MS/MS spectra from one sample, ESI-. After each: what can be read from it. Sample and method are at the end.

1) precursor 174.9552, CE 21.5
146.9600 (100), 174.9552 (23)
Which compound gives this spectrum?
Reads as inorganic or metal-containing ion. Observed at 13.8 min.

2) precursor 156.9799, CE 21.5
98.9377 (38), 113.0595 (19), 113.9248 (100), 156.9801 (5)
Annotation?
Reads as inorganic or metal-containing ion. Observed at 13.8 min.

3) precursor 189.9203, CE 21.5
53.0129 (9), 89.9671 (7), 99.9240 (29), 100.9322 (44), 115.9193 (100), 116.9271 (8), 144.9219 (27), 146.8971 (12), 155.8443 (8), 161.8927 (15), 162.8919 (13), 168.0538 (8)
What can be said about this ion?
Reads as inorganic or metal-containing ion. Observed at 13.8 min.

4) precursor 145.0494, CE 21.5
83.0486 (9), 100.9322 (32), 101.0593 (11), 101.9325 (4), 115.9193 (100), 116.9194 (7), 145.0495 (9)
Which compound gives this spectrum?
Reads as inorganic or metal-containing ion. The spectrum may be mixed. Observed at 13.8 min.

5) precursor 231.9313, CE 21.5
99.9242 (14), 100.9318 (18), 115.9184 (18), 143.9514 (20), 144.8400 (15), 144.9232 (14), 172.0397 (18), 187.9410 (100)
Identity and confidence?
Reads as inorganic or metal-containing ion. Observed at 13.8 min.

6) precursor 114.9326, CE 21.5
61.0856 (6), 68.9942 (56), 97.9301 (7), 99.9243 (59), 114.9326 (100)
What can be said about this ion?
Reads as inorganic or metal-containing ion. A better scan would help confirm this. The spectrum may be mixed. Observed at 13.9 min.

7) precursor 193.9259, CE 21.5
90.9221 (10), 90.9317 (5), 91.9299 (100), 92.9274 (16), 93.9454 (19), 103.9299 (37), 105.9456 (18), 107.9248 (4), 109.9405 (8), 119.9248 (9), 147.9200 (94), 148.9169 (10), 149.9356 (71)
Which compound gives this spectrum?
Reads as inorganic or metal-containing ion. Observed at 13.9 min.

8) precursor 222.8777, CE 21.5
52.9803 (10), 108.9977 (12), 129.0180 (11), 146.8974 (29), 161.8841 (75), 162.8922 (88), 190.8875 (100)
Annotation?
Reads as inorganic or metal-containing ion. Observed at 13.9 min.

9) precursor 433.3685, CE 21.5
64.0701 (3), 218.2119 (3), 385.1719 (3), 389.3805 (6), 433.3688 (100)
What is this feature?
Ion formula C28H49O3-; adduct and structure open. Observed at 13.9 min.

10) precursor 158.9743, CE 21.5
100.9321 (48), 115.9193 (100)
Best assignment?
Reads as inorganic or metal-containing ion. Observed at 13.9 min.

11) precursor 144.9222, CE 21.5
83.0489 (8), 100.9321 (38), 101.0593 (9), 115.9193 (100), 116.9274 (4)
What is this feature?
Reads as inorganic or metal-containing ion. Observed at 13.9 min.

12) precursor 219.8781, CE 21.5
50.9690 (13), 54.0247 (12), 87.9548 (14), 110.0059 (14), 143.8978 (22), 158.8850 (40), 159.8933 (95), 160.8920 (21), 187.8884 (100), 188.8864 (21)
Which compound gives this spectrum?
Reads as inorganic or metal-containing ion. Observed at 13.9 min.

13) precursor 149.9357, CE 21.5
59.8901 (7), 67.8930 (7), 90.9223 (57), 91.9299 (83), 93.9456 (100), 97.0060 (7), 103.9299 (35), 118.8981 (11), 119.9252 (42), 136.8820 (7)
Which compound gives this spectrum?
Reads as inorganic or metal-containing ion. Observed at 13.9 min.

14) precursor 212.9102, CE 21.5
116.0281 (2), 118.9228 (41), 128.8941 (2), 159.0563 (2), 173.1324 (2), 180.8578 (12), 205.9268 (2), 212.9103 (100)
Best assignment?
Reads as inorganic or metal-containing ion. A better scan would help confirm this. Observed at 13.9 min.

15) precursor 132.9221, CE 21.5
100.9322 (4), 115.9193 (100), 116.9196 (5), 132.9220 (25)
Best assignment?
Reads as inorganic or metal-containing ion. A better scan would help confirm this. Observed at 13.9 min.

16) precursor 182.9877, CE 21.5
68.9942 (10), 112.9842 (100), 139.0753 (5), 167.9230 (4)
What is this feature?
Reads as inorganic or metal-containing ion. A better scan would help confirm this. Observed at 14.0 min.

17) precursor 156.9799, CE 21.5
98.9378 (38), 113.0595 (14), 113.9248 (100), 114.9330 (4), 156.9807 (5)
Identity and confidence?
Reads as inorganic or metal-containing ion. Observed at 14.0 min.

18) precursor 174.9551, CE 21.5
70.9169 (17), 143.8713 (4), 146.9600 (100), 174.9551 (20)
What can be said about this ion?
Reads as inorganic or metal-containing ion. Observed at 14.0 min.

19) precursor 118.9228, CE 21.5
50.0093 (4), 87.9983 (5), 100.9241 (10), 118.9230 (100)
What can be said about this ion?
Reads as inorganic or metal-containing ion. A better scan would help confirm this. The spectrum may be mixed. Observed at 14.0 min.

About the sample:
Organism or sample type: Solanum lycopersicum
Mass spectrometer: Thermo Q Exactive Plus Orbitrap
Method: C30 reversed phase, negative mode
Extract: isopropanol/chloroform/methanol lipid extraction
Material: roots
Strain: Moneymaker
Treatment: control (no waterlogging)
Study: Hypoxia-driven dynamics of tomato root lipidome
